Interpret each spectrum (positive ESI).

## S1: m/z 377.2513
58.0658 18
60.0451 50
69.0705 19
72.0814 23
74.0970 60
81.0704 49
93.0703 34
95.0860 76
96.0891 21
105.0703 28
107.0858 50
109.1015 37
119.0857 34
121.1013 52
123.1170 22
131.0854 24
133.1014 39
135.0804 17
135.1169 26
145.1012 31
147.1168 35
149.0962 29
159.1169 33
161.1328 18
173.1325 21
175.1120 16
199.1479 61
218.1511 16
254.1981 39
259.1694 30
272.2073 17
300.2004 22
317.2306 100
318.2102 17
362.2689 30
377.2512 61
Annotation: Ion formula C22H34NO4+; adduct and structure open. The selected precursor is its M+1 isotope peak. (p = 0.91). Retention time: 5.0 min.

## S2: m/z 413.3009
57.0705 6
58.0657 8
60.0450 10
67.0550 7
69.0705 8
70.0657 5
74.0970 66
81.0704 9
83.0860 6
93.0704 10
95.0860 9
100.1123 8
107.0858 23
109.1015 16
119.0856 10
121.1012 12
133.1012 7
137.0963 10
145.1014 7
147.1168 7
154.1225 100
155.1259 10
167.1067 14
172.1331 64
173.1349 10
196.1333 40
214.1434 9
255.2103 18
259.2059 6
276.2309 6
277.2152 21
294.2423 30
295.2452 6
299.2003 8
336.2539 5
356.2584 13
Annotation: Ion formula probably C22H41N2O5+. Another ion of the same compound would help confirm this. (p = 0.75). Retention time: 5.0 min.
Peak formulas, by exact mass: 336.2539: C20H34NO3+ (C2H7NO2 lost) | 299.2003: C20H27O2+ | 294.2423: C18H32NO2+ | 255.2103: C19H27+ | 214.1434: C11H20NO3+ | 196.1333: C11H18NO2+ | 172.1331: C9H18NO2+ | 167.1067: C10H15O2+ | 154.1225: C9H16NO+ | 137.0963: C9H13O+ | 119.0856: C9H11+ | 109.1015: C8H13+ | 107.0858: C8H11+ | 100.1123: C6H14N+ | 95.0860: C7H11+ | 93.0704: C7H9+ | 83.0860: C6H11+ | 81.0704: C6H9+ | 74.0970: C4H12N+ | 70.0657: C4H8N+ | 69.0705: C5H9+ | 67.0550: C5H7+ | 60.0450: C2H6NO+ | 58.0657: C3H8N+ | 57.0705: C4H9+

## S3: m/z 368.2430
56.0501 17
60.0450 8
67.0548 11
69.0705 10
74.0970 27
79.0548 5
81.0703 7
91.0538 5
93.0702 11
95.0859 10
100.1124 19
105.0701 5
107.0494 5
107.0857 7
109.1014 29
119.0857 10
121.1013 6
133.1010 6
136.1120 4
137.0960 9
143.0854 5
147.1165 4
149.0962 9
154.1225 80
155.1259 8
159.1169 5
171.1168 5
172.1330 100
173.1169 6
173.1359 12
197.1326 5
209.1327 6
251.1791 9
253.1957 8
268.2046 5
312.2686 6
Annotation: Ion formula probably C20H34NO5+. (p = 0.89). Retention time: 5.1 min.
Peak formulas, by exact mass: 253.1957: C19H25+ | 251.1791: C19H23+ | 197.1326: C15H17+ | 172.1330: C9H18NO2+ | 154.1225: C9H16NO+ | 149.0962: C10H13O+ | 143.0854: C11H11+ | 137.0960: C9H13O+ | 136.1120: C9H14N+ | 119.0857: C9H11+ | 109.1014: C8H13+ | 107.0857: C8H11+ | 107.0494: C7H7O+ | 105.0701: C8H9+ | 100.1124: C6H14N+ | 95.0859: C7H11+ | 93.0702: C7H9+ | 91.0538: C7H7+ | 81.0703: C6H9+ | 79.0548: C6H7+ | 74.0970: C4H12N+ | 69.0705: C5H9+ | 67.0548: C5H7+ | 60.0450: C2H6NO+ | 56.0501: C3H6N+

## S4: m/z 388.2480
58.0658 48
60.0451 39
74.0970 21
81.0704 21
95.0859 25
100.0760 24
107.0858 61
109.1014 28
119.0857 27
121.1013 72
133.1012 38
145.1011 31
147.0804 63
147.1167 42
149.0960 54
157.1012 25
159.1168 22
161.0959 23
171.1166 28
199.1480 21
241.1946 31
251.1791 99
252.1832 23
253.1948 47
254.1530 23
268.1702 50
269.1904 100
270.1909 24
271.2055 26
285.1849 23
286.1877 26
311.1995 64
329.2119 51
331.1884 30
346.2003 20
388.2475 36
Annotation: Ion formula probably C23H34NO4+. (p = 0.82). Retention time: 5.0 min.
Peak formulas, by exact mass: 388.2475: C23H34NO4+ (precursor) | 329.2119: C21H29O3+ (C2H5NO lost) | 285.1849: C19H25O2+ | 271.2055: C19H27O+ | 269.1904: C19H25O+ | 268.1702: C18H22NO+ | 253.1948: C19H25+ | 251.1791: C19H23+ | 241.1946: C18H25+ | 199.1480: C15H19+ | 161.0959: C11H13O+ | 149.0960: C10H13O+ | 147.0804: C10H11O+ | 119.0857: C9H11+ | 109.1014: C8H13+ | 107.0858: C8H11+ | 100.0760: C5H10NO+ | 95.0859: C7H11+ | 81.0704: C6H9+ | 74.0970: C4H12N+ | 60.0451: C2H6NO+ | 58.0658: C3H8N+

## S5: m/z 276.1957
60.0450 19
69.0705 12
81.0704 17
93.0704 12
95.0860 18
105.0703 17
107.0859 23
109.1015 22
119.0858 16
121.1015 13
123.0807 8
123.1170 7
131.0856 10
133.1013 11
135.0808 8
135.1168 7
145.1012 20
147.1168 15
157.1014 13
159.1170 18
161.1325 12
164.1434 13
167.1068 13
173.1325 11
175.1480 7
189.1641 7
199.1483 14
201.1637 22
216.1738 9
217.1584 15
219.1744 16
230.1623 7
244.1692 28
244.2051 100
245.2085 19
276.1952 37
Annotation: Ion formula C17H26NO2+; adduct and structure open. (p = 0.94). Retention time: 4.9 min.
Peak formulas, by exact mass: 276.1952: C17H26NO2+ (precursor) | 244.1692: C16H22NO+ (CH4O lost) | 219.1744: C15H23O+ (C2H3NO lost) | 217.1584: C15H21O+ (C2H5NO lost) | 201.1637: C15H21+ (C2H5NO2 lost) | 199.1483: C15H19+ (C2H7NO2 lost) | 189.1641: C14H21+ (C3H5NO2 lost) | 175.1480: C13H19+ | 167.1068: C10H15O2+ | 164.1434: C11H18N+ | 135.0808: C9H11O+ | 123.0807: C8H11O+ | 119.0858: C9H11+ | 109.1015: C8H13+ | 107.0859: C8H11+ | 105.0703: C8H9+ | 95.0860: C7H11+ | 93.0704: C7H9+ | 81.0704: C6H9+ | 69.0705: C5H9+ | 60.0450: C2H6NO+

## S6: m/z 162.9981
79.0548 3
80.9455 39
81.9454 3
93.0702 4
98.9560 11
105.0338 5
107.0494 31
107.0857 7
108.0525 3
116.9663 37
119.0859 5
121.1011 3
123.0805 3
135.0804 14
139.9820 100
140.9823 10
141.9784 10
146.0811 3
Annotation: Likely inorganic or metal-containing ion. (p = 0.80). Retention time: 4.9 min.

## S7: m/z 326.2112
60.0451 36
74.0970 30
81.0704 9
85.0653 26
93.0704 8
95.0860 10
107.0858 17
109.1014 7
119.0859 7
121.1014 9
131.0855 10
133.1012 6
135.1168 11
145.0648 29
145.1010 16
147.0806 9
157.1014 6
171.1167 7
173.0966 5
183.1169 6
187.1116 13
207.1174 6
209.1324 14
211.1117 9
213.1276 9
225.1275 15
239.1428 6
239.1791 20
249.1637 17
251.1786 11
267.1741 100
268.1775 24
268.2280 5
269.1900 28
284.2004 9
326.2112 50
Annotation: Ion formula probably C21H28NO2+. (p = 0.65). Retention time: 4.9 min.
Peak formulas, by exact mass: 326.2112: C21H28NO2+ (precursor) | 284.2004: C19H26NO+ (C2H2O lost) | 269.1900: C19H25O+ (C2H3NO lost) | 267.1741: C19H23O+ (C2H5NO lost) | 249.1637: C19H21+ (C2H7NO2 lost) | 239.1791: C18H23+ (C3H5NO2 lost) | 239.1428: C17H19O+ (C4H9NO lost) | 225.1275: C16H17O+ | 213.1276: C15H17O+ | 211.1117: C15H15O+ | 209.1324: C16H17+ | 207.1174: C16H15+ | 187.1116: C13H15O+ | 183.1169: C14H15+ | 173.0966: C12H13O+ | 147.0806: C10H11O+ | 145.0648: C10H9O+ | 119.0859: C9H11+ | 109.1014: C8H13+ | 107.0858: C8H11+ | 95.0860: C7H11+ | 93.0704: C7H9+ | 85.0653: C5H9O+ | 81.0704: C6H9+ | 74.0970: C4H12N+ | 60.0451: C2H6NO+

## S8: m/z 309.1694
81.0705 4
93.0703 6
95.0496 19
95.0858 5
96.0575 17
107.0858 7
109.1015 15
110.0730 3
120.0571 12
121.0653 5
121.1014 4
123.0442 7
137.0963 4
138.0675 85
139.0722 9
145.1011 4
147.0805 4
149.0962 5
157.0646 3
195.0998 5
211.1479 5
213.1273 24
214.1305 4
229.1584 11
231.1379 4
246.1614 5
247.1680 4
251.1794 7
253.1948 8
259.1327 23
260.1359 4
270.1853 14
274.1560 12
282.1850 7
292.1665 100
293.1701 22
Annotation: Ion C17H25O5+, likely [M+H]+ of C17H24O5; structure open. (p = 0.78). Retention time: 5.1 min.
Peak formulas, by exact mass: 292.1665: C17H24O4+• | 274.1560: C17H22O3+• | 259.1327: C16H19O3+ (CH6O2 lost) | 231.1379: C15H19O2+ (C2H6O3 lost) | 229.1584: C16H21O+ (CH4O4 lost) | 213.1273: C15H17O+ (C2H8O4 lost) | 211.1479: C16H19+ (CH6O5 lost) | 149.0962: C10H13O+ | 138.0675: C8H10O2+• | 137.0963: C9H13O+ | 123.0442: C7H7O2+ | 121.0653: C8H9O+ | 120.0571: C8H8O+• | 109.1015: C8H13+ | 107.0858: C8H11+ | 95.0858: C7H11+ | 95.0496: C6H7O+ | 93.0703: C7H9+ | 81.0705: C6H9+

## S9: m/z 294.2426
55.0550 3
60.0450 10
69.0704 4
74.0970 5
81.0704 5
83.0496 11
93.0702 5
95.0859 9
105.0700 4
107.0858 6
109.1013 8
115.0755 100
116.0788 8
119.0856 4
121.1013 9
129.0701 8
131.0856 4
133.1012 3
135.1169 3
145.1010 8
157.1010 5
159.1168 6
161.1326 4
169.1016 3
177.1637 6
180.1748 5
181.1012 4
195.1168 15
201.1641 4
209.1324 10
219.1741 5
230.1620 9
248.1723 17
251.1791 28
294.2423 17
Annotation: Ion formula probably C18H32NO2+. (p = 0.65). Retention time: 4.9 min.
Peak formulas, by exact mass: 294.2423: C18H32NO2+ (precursor) | 219.1741: C15H23O+ (C3H9NO lost) | 180.1748: C12H22N+ | 177.1637: C13H21+ | 129.0701: C10H9+ | 119.0856: C9H11+ | 115.0755: C6H11O2+ | 109.1013: C8H13+ | 107.0858: C8H11+ | 95.0859: C7H11+ | 93.0702: C7H9+ | 83.0496: C5H7O+ | 81.0704: C6H9+ | 74.0970: C4H12N+ | 69.0704: C5H9+ | 60.0450: C2H6NO+

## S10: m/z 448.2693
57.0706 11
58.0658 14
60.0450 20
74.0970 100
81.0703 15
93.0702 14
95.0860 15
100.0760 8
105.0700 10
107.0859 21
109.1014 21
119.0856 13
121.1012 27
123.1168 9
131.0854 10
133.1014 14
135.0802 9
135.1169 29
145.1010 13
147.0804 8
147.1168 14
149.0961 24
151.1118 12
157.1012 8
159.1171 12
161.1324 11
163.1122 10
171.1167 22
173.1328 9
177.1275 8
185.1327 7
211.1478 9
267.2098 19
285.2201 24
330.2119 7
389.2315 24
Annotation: Ion formula probably C25H38NO6+. Another ion of the same compound would help confirm this. (p = 0.77). Retention time: 4.9 min.
Peak formulas, by exact mass: 389.2315: C23H33O5+ (C2H5NO lost) | 211.1478: C16H19+ | 177.1275: C12H17O+ | 163.1122: C11H15O+ | 151.1118: C10H15O+ | 149.0961: C10H13O+ | 147.0804: C10H11O+ | 135.0802: C9H11O+ | 119.0856: C9H11+ | 109.1014: C8H13+ | 107.0859: C8H11+ | 105.0700: C8H9+ | 100.0760: C5H10NO+ | 95.0860: C7H11+ | 93.0702: C7H9+ | 81.0703: C6H9+ | 74.0970: C4H12N+ | 60.0450: C2H6NO+ | 58.0658: C3H8N+ | 57.0706: C4H9+

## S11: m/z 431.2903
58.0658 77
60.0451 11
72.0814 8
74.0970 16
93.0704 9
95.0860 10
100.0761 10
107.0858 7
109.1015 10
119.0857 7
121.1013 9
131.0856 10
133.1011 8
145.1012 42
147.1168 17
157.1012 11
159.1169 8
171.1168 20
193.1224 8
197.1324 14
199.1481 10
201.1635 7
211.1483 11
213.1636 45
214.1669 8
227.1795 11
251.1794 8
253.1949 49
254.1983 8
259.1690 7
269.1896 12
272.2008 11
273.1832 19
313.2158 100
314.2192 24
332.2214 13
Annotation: Ion formula probably C25H39N2O4+. Another ion of the same compound would help confirm this. (p = 0.59). Retention time: 5.0 min.
Peak formulas, by exact mass: 332.2214: C20H30NO3+ (C5H9NO lost) | 313.2158: C21H29O2+ | 272.2008: C18H26NO+ | 269.1896: C19H25O+ | 259.1690: C17H23O2+ | 253.1949: C19H25+ | 251.1794: C19H23+ | 227.1795: C17H23+ | 213.1636: C16H21+ | 211.1483: C16H19+ | 201.1635: C15H21+ | 199.1481: C15H19+ | 197.1324: C15H17+ | 193.1224: C12H17O2+ | 119.0857: C9H11+ | 109.1015: C8H13+ | 107.0858: C8H11+ | 100.0761: C5H10NO+ | 95.0860: C7H11+ | 93.0704: C7H9+ | 74.0970: C4H12N+ | 72.0814: C4H10N+ | 60.0451: C2H6NO+ | 58.0658: C3H8N+

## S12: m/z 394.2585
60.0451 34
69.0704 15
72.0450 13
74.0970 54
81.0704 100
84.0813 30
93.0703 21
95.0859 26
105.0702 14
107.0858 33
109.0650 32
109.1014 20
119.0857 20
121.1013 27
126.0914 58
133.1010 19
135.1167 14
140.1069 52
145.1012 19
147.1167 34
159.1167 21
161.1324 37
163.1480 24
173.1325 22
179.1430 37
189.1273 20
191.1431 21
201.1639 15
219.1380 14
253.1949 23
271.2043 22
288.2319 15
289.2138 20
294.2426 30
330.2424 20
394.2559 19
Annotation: Ion formula probably C22H36NO5+. (p = 0.84). Retention time: 5.0 min.
Peak formulas, by exact mass: 394.2559: C22H36NO5+ (precursor) | 330.2424: C21H32NO2+ (CH2O2 + H2O lost) | 294.2426: C18H32NO2+ | 288.2319: C19H30NO+ | 253.1949: C19H25+ | 219.1380: C14H19O2+ | 201.1639: C15H21+ | 191.1431: C13H19O+ | 189.1273: C13H17O+ | 179.1430: C12H19O+ | 163.1480: C12H19+ | 140.1069: C8H14NO+ | 126.0914: C7H12NO+ | 119.0857: C9H11+ | 109.1014: C8H13+ | 109.0650: C7H9O+ | 107.0858: C8H11+ | 105.0702: C8H9+ | 95.0859: C7H11+ | 93.0703: C7H9+ | 84.0813: C5H10N+ | 81.0704: C6H9+ | 74.0970: C4H12N+ | 72.0450: C3H6NO+ | 69.0704: C5H9+ | 60.0451: C2H6NO+

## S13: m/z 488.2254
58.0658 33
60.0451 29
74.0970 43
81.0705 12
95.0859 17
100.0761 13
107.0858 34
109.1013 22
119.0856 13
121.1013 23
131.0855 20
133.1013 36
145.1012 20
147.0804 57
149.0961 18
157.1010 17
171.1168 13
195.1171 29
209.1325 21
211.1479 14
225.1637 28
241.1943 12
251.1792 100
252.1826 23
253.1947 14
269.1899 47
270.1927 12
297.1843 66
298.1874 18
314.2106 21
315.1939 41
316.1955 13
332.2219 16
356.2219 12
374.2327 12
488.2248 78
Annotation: Low-mass fragments fit 149.0961 C10H13O+, 147.0804 C10H11O+, 119.0856 C9H11+, 109.1013 C8H13+, 107.0858 C8H11+, 100.0761 C5H10NO+, 95.0859 C7H11+. Formula: undetermined. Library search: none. Retention time: 5.0 min.

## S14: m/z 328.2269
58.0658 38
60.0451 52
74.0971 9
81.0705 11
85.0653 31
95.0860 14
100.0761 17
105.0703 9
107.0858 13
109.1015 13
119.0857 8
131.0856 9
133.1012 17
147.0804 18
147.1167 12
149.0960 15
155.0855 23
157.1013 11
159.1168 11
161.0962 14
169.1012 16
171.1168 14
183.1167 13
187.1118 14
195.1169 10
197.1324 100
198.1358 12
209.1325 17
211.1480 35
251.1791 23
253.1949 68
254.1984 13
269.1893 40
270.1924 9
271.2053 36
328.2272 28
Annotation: Ion formula probably C21H30NO2+. This scan alone may not settle the call. (p = 0.75). Retention time: 5.1 min.
Peak formulas, by exact mass: 328.2272: C21H30NO2+ (precursor) | 271.2053: C19H27O+ (C2H3NO lost) | 269.1893: C19H25O+ (C2H5NO lost) | 253.1949: C19H25+ (C2H5NO2 lost) | 251.1791: C19H23+ (C2H7NO2 lost) | 211.1480: C16H19+ | 209.1325: C16H17+ | 197.1324: C15H17+ | 195.1169: C15H15+ | 187.1118: C13H15O+ | 183.1167: C14H15+ | 169.1012: C13H13+ | 161.0962: C11H13O+ | 155.0855: C12H11+ | 149.0960: C10H13O+ | 147.0804: C10H11O+ | 119.0857: C9H11+ | 109.1015: C8H13+ | 107.0858: C8H11+ | 105.0703: C8H9+ | 100.0761: C5H10NO+ | 95.0860: C7H11+ | 85.0653: C5H9O+ | 81.0705: C6H9+ | 74.0971: C4H12N+ | 60.0451: C2H6NO+ | 58.0658: C3H8N+

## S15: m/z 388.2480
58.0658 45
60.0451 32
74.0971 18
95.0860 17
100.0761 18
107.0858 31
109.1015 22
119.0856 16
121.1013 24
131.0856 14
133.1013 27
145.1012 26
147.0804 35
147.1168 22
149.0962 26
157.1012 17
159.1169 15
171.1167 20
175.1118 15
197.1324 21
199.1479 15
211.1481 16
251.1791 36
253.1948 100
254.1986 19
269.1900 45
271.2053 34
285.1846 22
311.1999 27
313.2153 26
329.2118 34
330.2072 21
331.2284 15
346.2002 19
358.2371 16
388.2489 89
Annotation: Ion formula probably C23H34NO4+. (p = 0.82). Retention time: 4.9 min.
Peak formulas, by exact mass: 388.2489: C23H34NO4+ (precursor) | 358.2371: C22H32NO3+ (CH2O lost) | 330.2072: C20H28NO3+ (C3H6O lost) | 329.2118: C21H29O3+ (C2H5NO lost) | 285.1846: C19H25O2+ | 271.2053: C19H27O+ | 269.1900: C19H25O+ | 253.1948: C19H25+ | 251.1791: C19H23+ | 211.1481: C16H19+ | 199.1479: C15H19+ | 197.1324: C15H17+ | 175.1118: C12H15O+ | 149.0962: C10H13O+ | 147.0804: C10H11O+ | 119.0856: C9H11+ | 109.1015: C8H13+ | 107.0858: C8H11+ | 100.0761: C5H10NO+ | 95.0860: C7H11+ | 74.0971: C4H12N+ | 60.0451: C2H6NO+ | 58.0658: C3H8N+

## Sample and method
Source given for the study: environmental samples
Mass spectrometer: Q Exactive HF
Preparation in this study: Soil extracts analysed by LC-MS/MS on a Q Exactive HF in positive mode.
Method: positive mode LC-MS/MS, Q Exactive HF
Material: forest soil
Setting: forest
Dataset: Tuebingen Forest Soil Meta-Metabolome
